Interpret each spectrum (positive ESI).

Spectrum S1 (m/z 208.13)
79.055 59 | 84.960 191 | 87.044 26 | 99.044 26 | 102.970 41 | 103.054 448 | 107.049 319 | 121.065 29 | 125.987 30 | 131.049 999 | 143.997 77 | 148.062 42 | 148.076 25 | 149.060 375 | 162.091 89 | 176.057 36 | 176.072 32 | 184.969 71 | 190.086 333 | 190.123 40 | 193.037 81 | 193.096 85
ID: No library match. No formula scored well. Eluted at 1.8 min.

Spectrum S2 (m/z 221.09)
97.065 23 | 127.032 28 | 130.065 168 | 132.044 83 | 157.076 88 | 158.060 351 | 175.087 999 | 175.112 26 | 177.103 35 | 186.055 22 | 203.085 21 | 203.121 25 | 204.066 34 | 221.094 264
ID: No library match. No formula scored well. Eluted at 1.8 min.

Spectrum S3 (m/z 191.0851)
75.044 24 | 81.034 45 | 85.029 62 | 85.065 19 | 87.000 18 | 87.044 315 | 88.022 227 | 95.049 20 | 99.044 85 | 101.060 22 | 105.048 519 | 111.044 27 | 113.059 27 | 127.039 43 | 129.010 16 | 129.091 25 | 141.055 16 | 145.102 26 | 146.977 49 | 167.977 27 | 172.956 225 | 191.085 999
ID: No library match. No formula scored well. Low-mass fragments fit 99.044 C5H7O2+, 87.044 C4H7O2+, 85.029 C4H5O2+. Eluted at 1.9 min.

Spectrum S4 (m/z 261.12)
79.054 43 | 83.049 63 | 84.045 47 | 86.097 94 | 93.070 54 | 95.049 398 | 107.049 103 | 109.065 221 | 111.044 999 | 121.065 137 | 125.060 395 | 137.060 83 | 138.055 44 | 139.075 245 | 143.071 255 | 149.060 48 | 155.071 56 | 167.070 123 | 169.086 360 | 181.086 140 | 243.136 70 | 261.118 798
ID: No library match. No formula scored well. Low-mass fragments fit 169.086 C9H13O3+, 155.071 C8H11O3+, 143.071 C7H11O3+, 137.060 C8H9O2+, 125.060 C7H9O2+, 121.065 C8H9O+, 111.044 C6H7O2+, 109.065 C7H9O+, 107.049 C7H7O+, 95.049 C6H7O+, 93.070 C7H9+, 86.097 C5H12N+, 83.049 C5H7O+. Eluted at 1.9 min.

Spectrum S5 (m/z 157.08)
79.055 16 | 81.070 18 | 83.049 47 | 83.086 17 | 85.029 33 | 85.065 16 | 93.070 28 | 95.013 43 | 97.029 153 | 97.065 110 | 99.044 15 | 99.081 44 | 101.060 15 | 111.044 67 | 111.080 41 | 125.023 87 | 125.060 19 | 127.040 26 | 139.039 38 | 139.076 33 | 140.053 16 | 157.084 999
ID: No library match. No formula scored well. Low-mass fragments fit 93.070 C7H9+, 83.086 C6H11+, 81.070 C6H9+, 79.055 C6H7+. Eluted at 1.9 min.

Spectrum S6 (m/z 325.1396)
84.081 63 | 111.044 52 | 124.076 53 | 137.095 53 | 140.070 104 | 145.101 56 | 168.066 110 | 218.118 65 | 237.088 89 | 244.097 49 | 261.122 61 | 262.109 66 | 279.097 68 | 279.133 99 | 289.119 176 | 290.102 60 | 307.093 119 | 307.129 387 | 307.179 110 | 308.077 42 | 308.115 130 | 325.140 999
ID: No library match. No formula scored well. Low-mass fragments fit 168.066 C8H10NO3+, 145.101 C11H13+, 140.070 C7H10NO2+, 124.076 C7H10NO+, 111.044 C6H7O2+, 84.081 C5H10N+. Possible markers: 84.081 (lysine or pipecolate immonium). Eluted at 1.9 min.

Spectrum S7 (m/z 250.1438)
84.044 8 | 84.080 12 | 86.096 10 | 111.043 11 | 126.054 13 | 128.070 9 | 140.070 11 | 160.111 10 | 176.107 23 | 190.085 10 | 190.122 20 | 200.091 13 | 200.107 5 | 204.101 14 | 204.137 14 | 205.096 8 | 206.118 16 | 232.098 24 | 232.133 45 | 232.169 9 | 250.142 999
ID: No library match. No formula scored well. Low-mass fragments fit 86.096 C5H12N+, 84.080 C5H10N+, 84.044 C4H6NO+. Possible markers: 86.096 (leucine or isoleucine immonium), 84.080 (lysine or pipecolate immonium), 84.044 (glutamate or glutamine fragment). Eluted at 1.9 min.

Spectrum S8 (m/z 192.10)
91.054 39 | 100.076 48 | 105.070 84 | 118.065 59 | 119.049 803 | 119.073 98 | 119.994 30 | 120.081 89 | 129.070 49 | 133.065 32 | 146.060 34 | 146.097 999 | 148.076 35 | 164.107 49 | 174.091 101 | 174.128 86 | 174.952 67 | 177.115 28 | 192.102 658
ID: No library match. No formula scored well. Low-mass fragments fit 120.081 C8H10N+, 118.065 C8H8N+. Eluted at 2.0 min.

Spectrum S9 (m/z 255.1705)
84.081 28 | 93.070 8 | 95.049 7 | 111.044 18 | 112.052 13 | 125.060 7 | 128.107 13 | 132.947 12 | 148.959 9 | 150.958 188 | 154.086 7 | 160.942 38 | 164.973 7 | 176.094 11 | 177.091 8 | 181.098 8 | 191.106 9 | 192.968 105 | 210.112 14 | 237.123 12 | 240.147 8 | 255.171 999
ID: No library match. No formula scored well. Low-mass fragments fit 128.107 C7H14NO+, 111.044 C6H7O2+, 84.081 C5H10N+. Eluted at 2.0 min.

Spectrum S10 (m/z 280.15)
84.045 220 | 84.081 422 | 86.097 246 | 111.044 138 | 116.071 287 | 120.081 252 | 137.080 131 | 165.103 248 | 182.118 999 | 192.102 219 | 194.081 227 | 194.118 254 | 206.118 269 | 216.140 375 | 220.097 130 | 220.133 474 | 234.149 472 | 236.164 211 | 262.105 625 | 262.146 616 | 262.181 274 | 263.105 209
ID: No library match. No formula scored well. Low-mass fragments fit 165.103 C9H13N2O+, 120.081 C8H10N+, 116.071 C5H10NO2+, 86.097 C5H12N+, 84.081 C5H10N+, 84.045 C4H6NO+. Possible markers: 120.081 (phenylalanine immonium), 86.097 (leucine or isoleucine immonium), 84.081 (lysine or pipecolate immonium). Eluted at 2.0 min.

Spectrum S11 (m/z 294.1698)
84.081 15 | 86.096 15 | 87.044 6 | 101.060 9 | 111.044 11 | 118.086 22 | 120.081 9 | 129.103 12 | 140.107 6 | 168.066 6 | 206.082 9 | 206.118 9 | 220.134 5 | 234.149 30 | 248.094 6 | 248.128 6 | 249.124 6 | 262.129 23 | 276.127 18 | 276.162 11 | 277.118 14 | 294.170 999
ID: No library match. No formula scored well. Low-mass fragments fit 168.066 C8H10NO3+, 140.107 C8H14NO+, 129.103 C6H13N2O+, 120.081 C8H10N+, 118.086 C5H12NO2+, 111.044 C6H7O2+, 101.060 C5H9O2+, 87.044 C4H7O2+, 86.096 C5H12N+, 84.081 C5H10N+. Possible markers: 120.081 (phenylalanine immonium), 86.096 (leucine or isoleucine immonium), 84.081 (lysine or pipecolate immonium). Eluted at 2.0 min.

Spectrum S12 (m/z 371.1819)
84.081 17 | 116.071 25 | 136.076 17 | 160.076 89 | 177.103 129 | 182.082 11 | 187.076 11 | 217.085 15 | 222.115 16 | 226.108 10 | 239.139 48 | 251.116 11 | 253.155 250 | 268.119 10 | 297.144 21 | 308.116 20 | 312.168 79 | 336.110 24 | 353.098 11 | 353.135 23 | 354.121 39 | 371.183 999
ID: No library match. No formula scored well. Low-mass fragments fit 136.076 C8H10NO+, 116.071 C5H10NO2+, 84.081 C5H10N+. Eluted at 2.0 min.

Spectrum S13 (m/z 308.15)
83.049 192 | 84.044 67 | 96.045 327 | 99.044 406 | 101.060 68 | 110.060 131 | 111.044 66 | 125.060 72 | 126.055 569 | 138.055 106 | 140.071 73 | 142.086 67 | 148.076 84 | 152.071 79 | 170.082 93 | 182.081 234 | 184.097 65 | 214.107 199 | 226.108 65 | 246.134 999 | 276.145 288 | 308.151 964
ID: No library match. No formula scored well. Low-mass fragments fit 170.082 C8H12NO3+, 142.086 C7H12NO2+, 140.071 C7H10NO2+, 138.055 C7H8NO2+, 126.055 C6H8NO2+, 125.060 C7H9O2+, 111.044 C6H7O2+, 110.060 C6H8NO+, 101.060 C5H9O2+, 99.044 C5H7O2+, 96.045 C5H6NO+, 84.044 C4H6NO+, 83.049 C5H7O+. Eluted at 2.0 min.

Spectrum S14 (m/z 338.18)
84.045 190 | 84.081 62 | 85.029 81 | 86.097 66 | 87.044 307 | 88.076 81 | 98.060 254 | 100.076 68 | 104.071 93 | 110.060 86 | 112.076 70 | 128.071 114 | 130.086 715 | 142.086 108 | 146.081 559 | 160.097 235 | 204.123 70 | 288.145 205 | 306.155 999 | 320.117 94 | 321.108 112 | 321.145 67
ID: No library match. No formula scored well. Low-mass fragments fit 160.097 C7H14NO3+, 146.081 C6H12NO3+, 142.086 C7H12NO2+, 130.086 C6H12NO2+, 128.071 C6H10NO2+, 112.076 C6H10NO+, 110.060 C6H8NO+, 104.071 C4H10NO2+, 100.076 C5H10NO+, 98.060 C5H8NO+, 88.076 C4H10NO+, 87.044 C4H7O2+, 86.097 C5H12N+, 85.029 C4H5O2+, 84.081 C5H10N+, 84.045 C4H6NO+. Possible markers: 84.045 (glutamate or glutamine fragment). Eluted at 2.1 min.

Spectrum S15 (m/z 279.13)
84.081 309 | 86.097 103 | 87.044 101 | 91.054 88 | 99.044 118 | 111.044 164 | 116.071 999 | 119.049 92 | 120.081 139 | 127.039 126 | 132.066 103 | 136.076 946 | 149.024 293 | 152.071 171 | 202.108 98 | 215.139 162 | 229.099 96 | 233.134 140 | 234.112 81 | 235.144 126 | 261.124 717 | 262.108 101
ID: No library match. No formula scored well. Low-mass fragments fit 136.076 C8H10NO+, 132.066 C5H10NO3+, 127.039 C6H7O3+, 120.081 C8H10N+, 116.071 C5H10NO2+, 111.044 C6H7O2+, 99.044 C5H7O2+, 91.054 C7H7+, 87.044 C4H7O2+, 86.097 C5H12N+, 84.081 C5H10N+. Possible markers: 136.076 (tyrosine immonium), 84.081 (lysine or pipecolate immonium). Eluted at 2.1 min.

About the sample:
Source given for the study: environmental samples
Mass spectrometer: Q Exactive
This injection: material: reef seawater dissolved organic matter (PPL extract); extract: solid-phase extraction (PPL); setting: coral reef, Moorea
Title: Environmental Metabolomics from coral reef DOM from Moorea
